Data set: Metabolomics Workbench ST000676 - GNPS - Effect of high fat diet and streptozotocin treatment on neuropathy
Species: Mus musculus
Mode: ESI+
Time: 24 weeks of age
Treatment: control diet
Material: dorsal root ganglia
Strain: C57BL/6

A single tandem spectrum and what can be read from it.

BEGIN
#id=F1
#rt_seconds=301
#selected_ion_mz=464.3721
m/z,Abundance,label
74.098,16,
125.058,3,
149.021,3,
282.316,40,C19H40N+ (loss of C9H10O4)
382.303,2,
388.395,3,
391.285,2,
406.368,100,C26H48NO2+ (loss of C2H2O2)
423.318,3,
423.374,2,
446.408,4,
447.413,2,
464.379,47,precursor
END
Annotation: Ion formula probably C28H50NO4+. This scan alone may not settle the call. Confidence 0.71.
